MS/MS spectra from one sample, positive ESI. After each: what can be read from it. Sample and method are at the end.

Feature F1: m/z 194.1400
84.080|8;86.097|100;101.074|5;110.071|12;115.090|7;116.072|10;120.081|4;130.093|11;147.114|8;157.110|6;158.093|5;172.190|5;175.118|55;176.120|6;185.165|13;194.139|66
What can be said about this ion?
By mass alone: 86.097 C5H12N+. Commonly read as 86.097 (leucine or isoleucine immonium), though other structures fit. Observed at 1.6 min.

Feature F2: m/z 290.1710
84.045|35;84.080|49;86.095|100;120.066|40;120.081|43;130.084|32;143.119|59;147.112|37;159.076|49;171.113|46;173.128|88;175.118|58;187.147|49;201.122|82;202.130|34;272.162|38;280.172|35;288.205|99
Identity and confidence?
Losses from the precursor: H2O to 272.162. By mass alone: 147.112 C6H15N2O2+, 120.081 C8H10N+, 120.066 C4H10NO3+, 84.080 C5H10N+, 84.045 C4H6NO+. Commonly read as 120.081 (phenylalanine immonium), 84.080 (lysine or pipecolate immonium), 84.045 (glutamate or glutamine fragment), though other structures fit. Observed at 1.6 min.

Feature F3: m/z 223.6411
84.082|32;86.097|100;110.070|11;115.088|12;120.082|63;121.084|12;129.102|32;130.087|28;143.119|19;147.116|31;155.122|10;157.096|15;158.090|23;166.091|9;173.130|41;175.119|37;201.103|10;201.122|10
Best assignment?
Not annotated. Observed at 1.6 min.

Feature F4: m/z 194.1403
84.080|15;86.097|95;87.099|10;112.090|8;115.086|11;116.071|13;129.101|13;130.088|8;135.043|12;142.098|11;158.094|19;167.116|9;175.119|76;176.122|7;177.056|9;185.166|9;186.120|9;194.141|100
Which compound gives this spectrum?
By mass alone: 115.086 C5H11N2O+, 86.097 C5H12N+. Commonly read as 86.097 (leucine or isoleucine immonium), though other structures fit. Observed at 1.6 min.

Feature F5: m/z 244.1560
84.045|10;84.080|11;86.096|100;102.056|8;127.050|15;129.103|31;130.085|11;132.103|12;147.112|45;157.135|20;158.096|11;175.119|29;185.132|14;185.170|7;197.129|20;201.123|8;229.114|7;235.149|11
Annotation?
Tentative composition C12H22NO4+. The call may need more than this one scan. Observed at 1.6 min.

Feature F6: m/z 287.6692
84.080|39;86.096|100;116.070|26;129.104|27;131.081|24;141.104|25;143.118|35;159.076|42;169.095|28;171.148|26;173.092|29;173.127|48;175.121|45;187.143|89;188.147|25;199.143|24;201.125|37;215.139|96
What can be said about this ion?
By mass alone: 86.096 C5H12N+, 84.080 C5H10N+. Commonly read as 86.096 (leucine or isoleucine immonium), 84.080 (lysine or pipecolate immonium), though other structures fit. Observed at 1.6 min.

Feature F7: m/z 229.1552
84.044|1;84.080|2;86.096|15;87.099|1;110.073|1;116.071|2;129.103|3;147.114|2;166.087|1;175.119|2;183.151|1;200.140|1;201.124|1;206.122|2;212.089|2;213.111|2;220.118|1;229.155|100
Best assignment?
Ion C11H21N2O3+, likely [M+H]+ of C11H20N2O3; structure open. Class: Carboxylic acids and derivatives. Estimated probability 0.71. Observed at 1.6 min.
Assigned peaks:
  m/z 84.044 C4H6NO+
  m/z 86.096 C5H12N+
  m/z 116.071 C5H10NO2+
  m/z 129.103 C6H13N2O+
  m/z 147.114 C6H15N2O2+ (loss of C5H6O)
  m/z 166.087 C9H12NO2+ (loss of C2H9NO)
  m/z 201.124 C9H17N2O3+ (loss of C2H4)
  m/z 229.155 C11H21N2O3+ (precursor)

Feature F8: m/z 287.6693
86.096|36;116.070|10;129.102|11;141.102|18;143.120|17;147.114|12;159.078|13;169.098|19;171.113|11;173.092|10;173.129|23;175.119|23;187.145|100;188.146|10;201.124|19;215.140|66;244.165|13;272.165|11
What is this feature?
By mass alone: 86.096 C5H12N+. Commonly read as 86.096 (leucine or isoleucine immonium), though other structures fit. Observed at 1.6 min.

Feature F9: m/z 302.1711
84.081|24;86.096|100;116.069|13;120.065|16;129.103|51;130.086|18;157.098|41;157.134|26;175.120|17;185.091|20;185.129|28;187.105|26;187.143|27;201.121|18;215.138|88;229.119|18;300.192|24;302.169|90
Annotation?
Ion C13H24N3O5+, likely [M+H]+ of C13H23N3O5; structure open. Estimated probability 0.83. Observed at 1.6 min.
Assigned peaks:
  m/z 84.081 C5H10N+
  m/z 86.096 C5H12N+
  m/z 120.065 C4H10NO3+
  m/z 129.103 C6H13N2O+
  m/z 130.086 C6H12NO2+
  m/z 157.098 C7H13N2O2+
  m/z 157.134 C8H17N2O+
  m/z 185.091 C8H13N2O3+
  m/z 185.129 C9H17N2O2+
  m/z 187.143 C9H19N2O2+
  m/z 215.138 C10H19N2O3+ (loss of C3H5NO2)
  m/z 229.119 C10H17N2O4+ (loss of C3H7NO)
  m/z 302.169 C13H24N3O5+ (precursor)

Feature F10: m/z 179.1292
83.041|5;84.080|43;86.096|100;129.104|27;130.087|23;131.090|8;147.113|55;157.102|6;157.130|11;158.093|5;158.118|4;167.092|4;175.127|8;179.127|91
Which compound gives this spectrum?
By mass alone: 86.096 C5H12N+, 84.080 C5H10N+. Commonly read as 86.096 (leucine or isoleucine immonium), 84.080 (lysine or pipecolate immonium), though other structures fit. Observed at 1.7 min.

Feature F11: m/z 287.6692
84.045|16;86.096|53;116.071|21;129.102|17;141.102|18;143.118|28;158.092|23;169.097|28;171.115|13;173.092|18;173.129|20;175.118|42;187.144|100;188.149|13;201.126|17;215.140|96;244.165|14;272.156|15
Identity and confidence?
By mass alone: 86.096 C5H12N+, 84.045 C4H6NO+. Commonly read as 86.096 (leucine or isoleucine immonium), 84.045 (glutamate or glutamine fragment), though other structures fit. Observed at 1.7 min.

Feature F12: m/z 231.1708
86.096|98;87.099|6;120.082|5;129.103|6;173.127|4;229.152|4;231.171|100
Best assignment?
Ion C11H23N2O3+, likely [M+H]+ of C11H22N2O3; structure open. Class: Carboxylic acids and derivatives. Estimated probability 0.96. Observed at 1.7 min.
Assigned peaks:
  m/z 86.096 C5H12N+
  m/z 120.082 C8H10N+
  m/z 231.171 C11H23N2O3+ (precursor)
Candidates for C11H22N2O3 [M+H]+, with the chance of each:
  CCCCNCC(=O)NC(C(=O)O)C(C)C (0.06)
  Leucylvaline, CC(C)CC(N)C(=O)NC(C(=O)O)C(C)C (0.04)
  other (0.90)

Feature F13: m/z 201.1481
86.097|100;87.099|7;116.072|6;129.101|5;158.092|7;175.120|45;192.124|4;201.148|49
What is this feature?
By mass alone: 158.092 C6H12N3O2+. Observed at 1.7 min.

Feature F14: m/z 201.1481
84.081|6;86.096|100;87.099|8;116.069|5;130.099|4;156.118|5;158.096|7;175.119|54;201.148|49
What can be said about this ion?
Unknown. Observed at 1.7 min.

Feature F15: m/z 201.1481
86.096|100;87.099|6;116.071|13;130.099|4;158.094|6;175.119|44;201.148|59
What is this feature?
Unassigned. Observed at 1.7 min.

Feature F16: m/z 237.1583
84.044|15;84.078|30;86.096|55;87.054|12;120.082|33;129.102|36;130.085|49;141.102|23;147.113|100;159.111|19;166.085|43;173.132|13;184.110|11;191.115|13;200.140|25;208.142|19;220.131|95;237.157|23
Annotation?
Composition C13H21N2O2+; not identified further. This scan alone may not settle the call. Observed at 1.8 min.

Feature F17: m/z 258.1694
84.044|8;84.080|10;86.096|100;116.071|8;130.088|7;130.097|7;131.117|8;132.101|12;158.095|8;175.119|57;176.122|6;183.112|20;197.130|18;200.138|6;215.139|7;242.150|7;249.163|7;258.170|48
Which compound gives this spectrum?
Tentative composition C13H24NO4+. The call may need more than this one scan. Estimated probability 0.70. Observed at 1.8 min.
Assigned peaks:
  m/z 84.044 C4H6NO+
  m/z 84.080 C5H10N+
  m/z 86.096 C5H12N+
  m/z 116.071 C5H10NO2+
  m/z 132.101 C6H14NO2+
  m/z 258.170 C13H24NO4+ (precursor)
Candidates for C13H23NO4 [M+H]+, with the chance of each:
  4-oxo-4-(2,2,6,6-tetramethylpiperidin-4-yl)oxybutanoic acid, CC1(C)CC(OC(=O)CCC(=O)O)CC(C)(C)N1 (0.26)
  other (0.74)

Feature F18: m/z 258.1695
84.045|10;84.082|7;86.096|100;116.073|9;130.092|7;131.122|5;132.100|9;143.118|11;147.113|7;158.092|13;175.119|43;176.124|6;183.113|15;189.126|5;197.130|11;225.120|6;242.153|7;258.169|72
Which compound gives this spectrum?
Tentative composition C13H24NO4+. The call may need more than this one scan. Estimated probability 0.67. Observed at 1.8 min.
Assigned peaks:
  m/z 84.045 C4H6NO+
  m/z 86.096 C5H12N+
  m/z 258.169 C13H24NO4+ (precursor)
Candidates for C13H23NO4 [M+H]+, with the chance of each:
  4-oxo-4-(2,2,6,6-tetramethylpiperidin-4-yl)oxybutanoic acid, CC1(C)CC(OC(=O)CCC(=O)O)CC(C)(C)N1 (0.26)
  other (0.74)

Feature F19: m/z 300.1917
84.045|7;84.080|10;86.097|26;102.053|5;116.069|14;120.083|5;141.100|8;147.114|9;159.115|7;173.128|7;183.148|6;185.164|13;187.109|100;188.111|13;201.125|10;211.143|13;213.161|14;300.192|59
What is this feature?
Ion C14H26N3O4+, likely [M+H]+ of C14H25N3O4; structure open. This scan alone may not settle the call. Estimated probability 0.92. Observed at 1.8 min.
Assigned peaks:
  m/z 84.045 C4H6NO+
  m/z 84.080 C5H10N+
  m/z 86.097 C5H12N+
  m/z 173.128 C8H17N2O2+
  m/z 185.164 C10H21N2O+
  m/z 187.109 C8H15N2O3+
  m/z 211.143 C11H19N2O2+ (loss of C3H7NO2)
  m/z 300.192 C14H26N3O4+ (precursor)
Candidates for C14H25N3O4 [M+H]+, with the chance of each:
  Ala-Pro-Ile, CCC(C)C(NC(=O)C1CCCN1C(=O)C(C)N)C(=O)O (0.09)
  Ala-Pro-Leu, CC(C)CC(NC(=O)C1CCCN1C(=O)C(C)N)C(=O)O (0.04)
  other (0.87)

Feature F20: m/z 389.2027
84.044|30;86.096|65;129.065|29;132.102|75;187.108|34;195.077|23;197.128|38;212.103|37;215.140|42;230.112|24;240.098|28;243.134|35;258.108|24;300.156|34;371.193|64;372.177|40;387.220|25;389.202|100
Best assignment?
Ion C16H29N4O7+, likely [M+H]+ of C16H28N4O7; structure open. Estimated probability 0.70. Observed at 1.8 min.
Assigned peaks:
  m/z 84.044 C4H6NO+
  m/z 86.096 C5H12N+
  m/z 129.065 C5H9N2O2+
  m/z 132.102 C6H14NO2+
  m/z 187.108 C8H15N2O3+
  m/z 195.077 C9H11N2O3+
  m/z 197.128 C10H17N2O2+
  m/z 212.103 C9H14N3O3+
  m/z 215.140 C10H19N2O3+
  m/z 230.112 C9H16N3O4+
  m/z 240.098 C10H14N3O4+
  m/z 243.134 C11H19N2O4+
  m/z 258.108 C10H16N3O5+
  m/z 300.156 C13H22N3O5+ (loss of C3H7NO2)
  m/z 371.193 C16H27N4O6+ (loss of H2O)
  m/z 372.177 C16H26N3O7+ (loss of NH3)
  m/z 389.202 C16H29N4O7+ (precursor)

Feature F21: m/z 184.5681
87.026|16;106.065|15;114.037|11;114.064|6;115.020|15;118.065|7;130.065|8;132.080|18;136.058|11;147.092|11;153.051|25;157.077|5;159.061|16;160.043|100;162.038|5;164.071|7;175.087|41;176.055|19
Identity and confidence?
Unknown. Observed at 1.8 min.

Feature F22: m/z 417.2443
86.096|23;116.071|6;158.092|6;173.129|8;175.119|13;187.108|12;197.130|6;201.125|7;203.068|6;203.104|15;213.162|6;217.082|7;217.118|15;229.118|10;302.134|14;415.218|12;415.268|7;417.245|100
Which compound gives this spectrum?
Ion C17H33N6O6+, likely [M+H]+ of C17H32N6O6; structure open. Class: Polypeptides. This scan alone may not settle the call. Estimated probability 0.73. Observed at 1.9 min.
Assigned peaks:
  m/z 86.096 C5H12N+
  m/z 116.071 C5H10NO2+
  m/z 158.092 C6H12N3O2+
  m/z 173.129 C8H17N2O2+
  m/z 175.119 C6H15N4O2+
  m/z 187.108 C8H15N2O3+
  m/z 197.130 C10H17N2O2+
  m/z 201.125 C12H15N3+•
  m/z 203.068 C8H7N6O+
  m/z 217.082 C8H13N2O5+
  m/z 229.118 C10H17N2O4+
  m/z 302.134 C12H20N3O6+
  m/z 417.245 C17H33N6O6+ (precursor)

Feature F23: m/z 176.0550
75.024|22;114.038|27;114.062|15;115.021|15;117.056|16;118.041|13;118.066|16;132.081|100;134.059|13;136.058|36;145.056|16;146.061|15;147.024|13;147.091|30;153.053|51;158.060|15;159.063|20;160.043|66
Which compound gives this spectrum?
By mass alone: 118.066 C8H8N+. Observed at 1.9 min.

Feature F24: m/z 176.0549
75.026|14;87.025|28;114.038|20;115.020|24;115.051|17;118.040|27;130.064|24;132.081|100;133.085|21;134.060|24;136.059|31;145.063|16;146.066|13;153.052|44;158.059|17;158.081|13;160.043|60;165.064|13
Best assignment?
No confident match or formula. Observed at 1.9 min.

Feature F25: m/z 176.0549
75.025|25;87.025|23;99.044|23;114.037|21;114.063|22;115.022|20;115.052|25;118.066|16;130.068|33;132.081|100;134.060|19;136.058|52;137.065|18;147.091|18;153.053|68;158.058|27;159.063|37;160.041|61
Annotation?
By mass alone: 118.066 C8H8N+. Observed at 1.9 min.

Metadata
Source: Mus musculus
Mass spectrometer: maXis
Preparation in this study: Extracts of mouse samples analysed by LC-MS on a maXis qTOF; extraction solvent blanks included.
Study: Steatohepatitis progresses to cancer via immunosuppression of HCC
Tags: HCC, NAFLD, NASH
